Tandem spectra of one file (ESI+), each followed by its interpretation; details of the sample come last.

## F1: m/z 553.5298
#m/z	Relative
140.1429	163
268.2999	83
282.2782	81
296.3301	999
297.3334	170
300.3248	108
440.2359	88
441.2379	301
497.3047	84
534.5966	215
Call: Small ions: 140.1429 C9H18N+. No formula scored well. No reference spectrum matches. Retention 2167 s.

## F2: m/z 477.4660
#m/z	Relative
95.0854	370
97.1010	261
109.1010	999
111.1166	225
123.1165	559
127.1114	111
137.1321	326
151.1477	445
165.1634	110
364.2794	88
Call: Assigned ions: 151.1477 C11H19+, 123.1165 C9H15+, 109.1010 C8H13+. Tentative composition C32H61O2+. Retention 2166 s.

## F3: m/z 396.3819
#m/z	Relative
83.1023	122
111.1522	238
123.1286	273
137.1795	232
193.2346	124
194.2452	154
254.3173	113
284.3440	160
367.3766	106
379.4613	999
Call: Tentative composition C25H50NO2+. This scan alone may not settle the call. Some main peaks are unassigned, so the spectrum may be mixed. Retention 2161 s.

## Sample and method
Species: Homo sapiens
MS platform: LTQ Orbitrap Velos
Preparation in this study: MPLEx chloroform/methanol extraction of cell monolayers; lipid (organic) phase analysed by LC-MS/MS on an LTQ Orbitrap Velos, positive mode, HSS T3 column.
Sample: material: primary human airway epithelial cells; treatment: mock infection; method: lipidomics LC-MS/MS positive mode, HSS T3 column, LTQ Orbitrap Velos; time: 12 h
Study: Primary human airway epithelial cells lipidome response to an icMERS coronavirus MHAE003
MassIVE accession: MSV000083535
